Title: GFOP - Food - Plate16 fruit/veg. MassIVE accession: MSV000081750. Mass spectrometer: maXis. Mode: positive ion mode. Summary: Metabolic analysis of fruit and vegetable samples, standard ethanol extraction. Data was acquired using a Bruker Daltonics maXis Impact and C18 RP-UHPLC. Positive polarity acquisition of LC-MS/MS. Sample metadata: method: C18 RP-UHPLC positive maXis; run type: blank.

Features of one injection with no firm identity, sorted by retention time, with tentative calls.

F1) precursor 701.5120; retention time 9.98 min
95.0854|8[C7H11+]  123.1147|6  183.0415|14[C5H12O5P+]  239.2353|6  263.2378|7[C18H31O+]  313.2746|17[C19H37O3+]  573.4905|32[C37H65O4+]  574.4871|8  575.5025|100[C37H67O4+]  576.5037|49  577.5193|38[C37H69O4+]  578.5236|17  601.5134|8  603.5345|7[C39H71O4+]  698.4505|41  698.9529|35  699.4558|23  699.9597|5
[M+H]+ of C39H73O8P; a weak lead is CCCCCC=CCC=CCCCCCCCC(=O)OCC(COP(=O)(O)OCC)OC(=O)CCCCCCCCCCCCCCC or something close to it. (p = 0.52).
Candidates for C39H73O8P [M+H]+, with the chance of each: 1-palmitoyl-2-linoleoyl-glycero-3-phosphoethanol, CCCCCC=CCC=CCCCCCCCC(=O)OC(COC(=O)CCCCCCCCCCCCCCC)COP(=O)(O)OCC 30%; CCCCCC=CCC=CCCCCCCCC(=O)OCC(COP(=O)(O)OCC)OC(=O)CCCCCCCCCCCCCCC 14%; not listed 56%

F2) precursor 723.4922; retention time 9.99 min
135.1155|9  148.9970|100[C2H7NaO4P+]  265.2535|9[C18H33O+]  467.2558|11  575.5010|13  577.5163|20  578.5250|11  595.4828|11  596.4688|11  597.4838|49  598.4908|22[C37H67NaO4+•]  599.5026|35[C37H68NaO4+]  600.5048|21  601.5189|72[C37H70NaO4+]  602.5213|24  603.5284|10[C37H72NaO4+]  721.4819|21  723.4940|73[C39H73NaO8P+ precursor]
[M+Na]+ of C39H73O8P; a weak lead is CCCCCC=CCC=CCCCCCCCC(=O)OCC(COP(=O)(O)OCC)OC(=O)CCCCCCCCCCCCCCC or something close to it. This ion alone may not settle the call. (p = 0.52)

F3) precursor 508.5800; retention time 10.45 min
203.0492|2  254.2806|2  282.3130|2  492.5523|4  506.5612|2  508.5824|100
Best ion formula, uncertain: C35H74N+.

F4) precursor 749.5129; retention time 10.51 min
148.9969|100[C2H7NaO4P+]  467.2551|8  577.5226|13  601.5238|16  602.5073|7  603.5341|28  604.5345|12  605.5601|8  621.4960|11[C36H71NaO4P+]  622.4937|7  623.5048|30  624.5101|18  625.5166|23[C39H70NaO4+]  626.5125|8  627.5330|9[C39H72NaO4+]  746.4716|6  747.4961|17  749.5109|60[C41H75NaO8P+ precursor]
Ion C41H75NaO8P+, likely [M+Na]+ of C41H75O8P; structure open. A better scan would help confirm this. (p = 0.72).
Candidates for C41H75O8P [M+Na]+, with the chance of each: CCCCCC=CCC=CCCCCCCCC(=O)OC(COC(=O)CCCCCCCC=CCCCCCCCC)COP(=O)(O)OCC 30%; CCCCCC=CCC=CCC=CCCCCCCC(=O)OC(COC(=O)CCCCCCCCCCCCCCC)COP(=O)(O)OCC 6%; not listed 64%

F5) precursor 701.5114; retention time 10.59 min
95.0872|11  137.1308|8  183.0433|11[C12H7O2+]  203.0522|7  221.2298|7  239.2349|15  263.2358|7[C18H31O+]  313.2723|16[C19H37O3+]  337.2734|6[C21H37O3+]  339.2831|6  573.4883|23[C37H65O4+]  574.4870|14  575.5004|100[C37H67O4+]  576.5067|39  577.5150|58  578.5231|18  601.5193|9[C39H69O4+]  698.4514|7
[M+H]+ of C39H73O8P; probably 1-palmitoyl-2-linoleoyl-glycero-3-phosphoethanol, CCCCCC=CCC=CCCCCCCCC(=O)OC(COC(=O)CCCCCCCCCCCCCCC)COP(=O)(O)OCC or a near isomer. A better scan would help confirm this. (p = 0.83).
Candidates for C39H73O8P [M+H]+, with the chance of each: 1-palmitoyl-2-linoleoyl-glycero-3-phosphoethanol, CCCCCC=CCC=CCCCCCCCC(=O)OC(COC(=O)CCCCCCCCCCCCCCC)COP(=O)(O)OCC 17%; CCCCCC=CCC=CCCCCCCCC(=O)OCC(COP(=O)(O)OCC)OC(=O)CCCCCCCCCCCCCCC 6%; CCCCCCCC=CCCCCCCCC(=O)OCC(COP(=O)(O)OCC)OC(=O)CCCCCCCC=CCCCCCCC 6%; CCCCCC=CCCCCCCCC(=O)OCC(COP(=O)(O)OCC)OC(=O)CCCCCCCC=CCCCCCCCCC 3%; not listed 68%

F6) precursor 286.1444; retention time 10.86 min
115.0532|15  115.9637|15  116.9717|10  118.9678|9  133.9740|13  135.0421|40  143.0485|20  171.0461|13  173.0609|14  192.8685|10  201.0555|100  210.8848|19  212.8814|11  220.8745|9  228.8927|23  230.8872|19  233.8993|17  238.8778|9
Best ion formula, uncertain: C17H20NO3+. A better scan would help confirm this. Much of the strong signal is not assigned to this ion.

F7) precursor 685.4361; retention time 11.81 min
496.2705|1[C28H42NaO4P+•]  552.3361|1  553.3324|1  609.3932|1  685.4363|100[C42H63NaO4P+ precursor]
[M+Na]+ of C42H63O4P, probably Tris(2,4-di-tert-butylphenyl)phosphate, CC(C)(C)c1ccc(OP(=O)(Oc2ccc(C(C)(C)C)cc2C(C)(C)C)Oc2ccc(C(C)(C)C)cc2C(C)(C)C)c(C(C)(C)C)c1. This ion alone may not settle the call. (p = 0.75)

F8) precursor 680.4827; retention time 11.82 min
439.2047|24[C26H32O4P+]  440.2057|4  495.2097|7  495.2657|89[C30H40O4P+]  496.2714|28  497.2784|6[C30H42O4P+]  551.3293|100[C34H48O4P+]  552.3351|45  553.3414|6  607.3901|99[C38H56O4P+]  608.3937|36  609.3998|10  663.4520|70[C42H64O4P+]  664.4622|35[C42H65O4P+•]  665.4639|10  677.4066|5
[M+NH4]+ of C42H63O4P, probably Tris(2,4-di-tert-butylphenyl)phosphate, CC(C)(C)c1ccc(OP(=O)(Oc2ccc(C(C)(C)C)cc2C(C)(C)C)Oc2ccc(C(C)(C)C)cc2C(C)(C)C)c(C(C)(C)C)c1. (p = 0.80).
Candidates for C42H63O4P [M+NH4]+, with the chance of each: Tris(2,4-di-tert-butylphenyl)phosphate, CC(C)(C)c1ccc(OP(=O)(Oc2ccc(C(C)(C)C)cc2C(C)(C)C)Oc2ccc(C(C)(C)C)cc2C(C)(C)C)c(C(C)(C)C)c1 80%; not listed 20%
